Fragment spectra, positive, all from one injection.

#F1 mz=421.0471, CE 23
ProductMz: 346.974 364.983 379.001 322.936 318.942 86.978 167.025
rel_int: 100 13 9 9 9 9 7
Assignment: Likely inorganic or metal-containing ion. Retention time: 2.2 min.

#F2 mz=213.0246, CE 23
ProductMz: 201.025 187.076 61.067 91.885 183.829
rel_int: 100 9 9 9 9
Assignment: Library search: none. Ranked ion formulas (unconfirmed): C9H10ClN2S+ (score 0.26, explains 45%); C6H13O4S2+ (score 0.15, explains 45%). Retention time: 3.6 min.

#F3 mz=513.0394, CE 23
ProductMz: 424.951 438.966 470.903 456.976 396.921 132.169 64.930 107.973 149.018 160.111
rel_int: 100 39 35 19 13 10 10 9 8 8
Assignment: Likely inorganic or metal-containing ion. Retention time: 2.0 min.

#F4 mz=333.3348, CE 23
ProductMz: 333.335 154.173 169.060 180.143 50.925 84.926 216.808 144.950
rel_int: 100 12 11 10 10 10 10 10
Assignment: Tentative composition C23H42N+. What was isolated is the M+1 isotope of that ion. The spectrum may be mixed. Retention time: 3.0 min.

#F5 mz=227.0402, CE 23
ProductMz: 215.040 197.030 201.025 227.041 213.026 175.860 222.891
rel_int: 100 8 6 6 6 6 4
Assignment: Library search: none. Ranked ion formulas (unconfirmed): C10H12ClN2S+ (score 0.58, explains 56%); C7H15O4S2+ (score 0.34, explains 69%). The first would be C10H11ClN2S as [M+H]+. Under C10H12ClN2S+: peaks explained: 213.026 C9H10ClN2S+, 201.025 C8H10ClN2S+. Retention time: 2.7 min.

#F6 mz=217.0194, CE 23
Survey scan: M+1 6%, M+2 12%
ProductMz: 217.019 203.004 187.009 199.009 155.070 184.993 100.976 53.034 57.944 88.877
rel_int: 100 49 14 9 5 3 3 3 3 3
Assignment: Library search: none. Ranked ion formulas (unconfirmed): C8H10ClN2OS+ (score 0.61, explains 52%). The first would be C8H9ClN2OS as [M+H]+. Under C8H10ClN2OS+: assigned ions: 203.004 C7H8ClN2OS+, 199.009 C8H8ClN2S+, 187.009 C7H8ClN2S+, 184.993 C7H6ClN2S+. Losses from the precursor: H2O to 199.009, CH2O to 187.009. Retention time: 2.7 min.

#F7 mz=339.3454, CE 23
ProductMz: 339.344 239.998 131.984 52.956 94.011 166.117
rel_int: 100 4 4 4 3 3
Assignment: The ion is C22H44NO+. What was isolated is the M+1 isotope of that ion. The spectrum may be mixed. Retention time: 5.6 min.

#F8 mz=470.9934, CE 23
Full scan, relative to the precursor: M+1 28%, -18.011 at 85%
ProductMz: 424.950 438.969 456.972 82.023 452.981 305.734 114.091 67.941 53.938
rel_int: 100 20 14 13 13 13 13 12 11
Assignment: Likely inorganic or metal-containing ion. Retention time: 2.1 min.

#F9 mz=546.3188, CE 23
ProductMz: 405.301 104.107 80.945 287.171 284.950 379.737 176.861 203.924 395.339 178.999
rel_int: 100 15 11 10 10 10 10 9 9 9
ann: [C25H41O4+] [C5H14NO+] - - - - - - - -
Assignment: Probably PE 22:3, C27H48NO8P, as [M+H]+. Retention time: 4.9 min.

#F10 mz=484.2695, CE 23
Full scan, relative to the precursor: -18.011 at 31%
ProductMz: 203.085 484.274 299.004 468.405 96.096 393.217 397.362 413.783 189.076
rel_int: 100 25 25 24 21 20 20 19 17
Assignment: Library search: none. Ranked ion formulas (unconfirmed): C28H38NO6+ (score 0.19, explains 34%). Retention time: 3.5 min.

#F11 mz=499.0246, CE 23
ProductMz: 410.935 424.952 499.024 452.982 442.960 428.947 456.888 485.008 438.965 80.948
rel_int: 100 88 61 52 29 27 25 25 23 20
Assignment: Likely inorganic or metal-containing ion. Retention time: 2.1 min.

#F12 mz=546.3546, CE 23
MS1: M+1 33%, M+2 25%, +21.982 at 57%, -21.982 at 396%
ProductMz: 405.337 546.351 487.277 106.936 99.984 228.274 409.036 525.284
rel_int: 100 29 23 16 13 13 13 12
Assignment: The ion is C26H54NNaO7P+. A better scan would help confirm this. Retention time: 5.3 min.

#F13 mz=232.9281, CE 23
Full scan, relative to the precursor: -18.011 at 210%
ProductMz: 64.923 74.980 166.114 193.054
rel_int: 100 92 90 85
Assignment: Tentative composition C5H3ClNaO5S+. Another ion of the same compound would help confirm this. Retention time: 3.8 min.

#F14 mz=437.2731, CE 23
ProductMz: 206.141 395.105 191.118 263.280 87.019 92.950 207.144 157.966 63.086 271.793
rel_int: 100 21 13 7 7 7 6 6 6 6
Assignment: Tentative composition C24H38NO6+. What was isolated is the M+1 isotope of that ion. The spectrum may be mixed. Retention time: 4.1 min.

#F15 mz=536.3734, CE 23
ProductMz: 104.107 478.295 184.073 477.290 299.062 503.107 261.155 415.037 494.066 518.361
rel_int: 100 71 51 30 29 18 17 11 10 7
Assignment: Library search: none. Formula: undetermined. The spectrum may be mixed. Retention time: 5.0 min.

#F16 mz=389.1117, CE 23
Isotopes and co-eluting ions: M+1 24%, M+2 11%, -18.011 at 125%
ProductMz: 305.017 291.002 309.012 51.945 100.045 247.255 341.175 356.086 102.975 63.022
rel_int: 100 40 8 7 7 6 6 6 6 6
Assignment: Likely metal adduct ion. Retention time: 4.1 min.

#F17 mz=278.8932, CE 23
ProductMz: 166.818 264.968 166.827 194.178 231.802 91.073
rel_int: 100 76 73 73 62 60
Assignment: Likely inorganic or metal-containing ion. The spectrum may be mixed. Retention time: 3.5 min.

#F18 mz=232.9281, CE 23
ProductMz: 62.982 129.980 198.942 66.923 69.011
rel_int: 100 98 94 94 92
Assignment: Likely inorganic or metal-containing ion. Retention time: 3.4 min.

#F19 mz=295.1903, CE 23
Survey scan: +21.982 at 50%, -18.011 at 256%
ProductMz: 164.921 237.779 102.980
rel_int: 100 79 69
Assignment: Tentative composition C17H27O4+. Retention time: 3.6 min.

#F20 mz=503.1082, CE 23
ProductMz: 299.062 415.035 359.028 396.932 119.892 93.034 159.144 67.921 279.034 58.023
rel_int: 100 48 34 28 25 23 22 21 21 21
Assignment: Likely siloxane background ion. A better scan would help confirm this. Retention time: 3.8 min.

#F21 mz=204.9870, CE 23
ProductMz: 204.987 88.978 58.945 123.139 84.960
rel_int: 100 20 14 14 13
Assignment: Likely inorganic or metal-containing ion. The spectrum may be mixed. Retention time: 3.6 min.

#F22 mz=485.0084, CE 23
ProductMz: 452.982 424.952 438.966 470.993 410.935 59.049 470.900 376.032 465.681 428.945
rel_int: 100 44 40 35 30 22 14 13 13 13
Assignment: Likely inorganic or metal-containing ion. The spectrum may be mixed. Retention time: 1.9 min.

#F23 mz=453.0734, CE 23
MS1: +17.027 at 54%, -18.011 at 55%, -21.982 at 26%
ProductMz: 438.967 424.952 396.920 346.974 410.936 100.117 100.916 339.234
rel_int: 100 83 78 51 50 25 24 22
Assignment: Likely inorganic or metal-containing ion. Retention time: 2.2 min.

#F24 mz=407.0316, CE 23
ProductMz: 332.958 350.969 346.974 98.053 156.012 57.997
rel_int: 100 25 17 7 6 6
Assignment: Likely inorganic or metal-containing ion. Retention time: 1.9 min.

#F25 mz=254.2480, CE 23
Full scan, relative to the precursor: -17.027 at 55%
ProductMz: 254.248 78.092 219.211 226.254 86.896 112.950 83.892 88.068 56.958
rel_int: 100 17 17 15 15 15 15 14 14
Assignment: The ion is C16H32NO+. A better scan would help confirm this. Retention time: 3.0 min.

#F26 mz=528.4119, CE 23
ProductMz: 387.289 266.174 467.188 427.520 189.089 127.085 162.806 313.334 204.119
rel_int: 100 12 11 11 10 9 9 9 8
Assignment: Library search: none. Formula: undetermined. The spectrum may be mixed. Retention time: 4.3 min.

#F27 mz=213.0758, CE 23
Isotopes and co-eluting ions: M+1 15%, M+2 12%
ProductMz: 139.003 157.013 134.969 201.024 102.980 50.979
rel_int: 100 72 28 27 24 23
ann: - [C6H5O5+ (loss of C4H8)] - - - -
Assignment: Tentative composition C10H13O5+. This spectrum alone may not be enough to confirm it. Retention time: 4.6 min.

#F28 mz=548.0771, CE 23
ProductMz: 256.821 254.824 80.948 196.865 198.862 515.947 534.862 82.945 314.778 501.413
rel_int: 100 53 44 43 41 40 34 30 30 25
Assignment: Likely inorganic or metal-containing ion. The spectrum may be mixed. Retention time: 1.9 min.

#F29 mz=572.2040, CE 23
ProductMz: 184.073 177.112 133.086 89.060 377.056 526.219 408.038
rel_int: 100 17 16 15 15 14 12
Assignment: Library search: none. Formula: undetermined. The spectrum may be mixed. Retention time: 4.2 min.

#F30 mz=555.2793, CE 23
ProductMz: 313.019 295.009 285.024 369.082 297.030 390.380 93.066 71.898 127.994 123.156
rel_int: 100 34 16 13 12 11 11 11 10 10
ann: [C12H9O10+] [C12H7O9+] [C11H9O9+] [C16H17O10+] - - - - - -
Assignment: Tentative composition C28H43O11+. Retention time: 4.8 min.

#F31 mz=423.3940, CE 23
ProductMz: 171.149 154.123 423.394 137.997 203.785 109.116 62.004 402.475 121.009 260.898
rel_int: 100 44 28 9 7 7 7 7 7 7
ann: [C9H19N2O+] [C9H16NO+] [C26H51N2O2+ (precursor)] - - - - - - -
Assignment: The ion is C26H51N2O2+. A better scan would help confirm this. The spectrum may be mixed. Retention time: 5.3 min.

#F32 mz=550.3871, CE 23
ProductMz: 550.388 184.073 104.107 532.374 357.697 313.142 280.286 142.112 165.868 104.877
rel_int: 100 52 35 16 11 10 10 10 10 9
ann: [C28H57NO7P+ (precursor)] [C5H15NO4P+] [C5H14NO+] - - [C12H26O7P+] - - - -
Assignment: Probably LPC 20:1, C28H56NO7P, as [M+H]+. The spectrum may be mixed. Retention time: 5.3 min.

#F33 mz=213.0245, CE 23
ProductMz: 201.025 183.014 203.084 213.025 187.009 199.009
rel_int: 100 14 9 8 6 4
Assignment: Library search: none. Ranked ion formulas (unconfirmed): C6H13O4S2+ (score 0.63, explains 83%); C9H10ClN2S+ (score 0.30, explains 57%). The first would be C6H12O4S2 as [M+H]+. Under C6H13O4S2+: fragment formulas: 187.009 C4H11O4S2+, 183.014 C5H11O3S2+. Losses from the precursor: CH2O to 183.014. Retention time: 2.7 min.

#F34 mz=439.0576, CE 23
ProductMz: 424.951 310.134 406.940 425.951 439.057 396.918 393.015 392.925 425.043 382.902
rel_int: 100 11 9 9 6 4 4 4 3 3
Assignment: Likely inorganic or metal-containing ion. The spectrum may be mixed. Retention time: 2.0 min.

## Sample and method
Sample origin: Homo sapiens
Acquired on: Thermo Orbitrap Exploris 240
Time: 72 hours post infection
Material: cultured fibroblast cells
Treatment: mock infection
Strain: HFF-hTERT fibroblasts
This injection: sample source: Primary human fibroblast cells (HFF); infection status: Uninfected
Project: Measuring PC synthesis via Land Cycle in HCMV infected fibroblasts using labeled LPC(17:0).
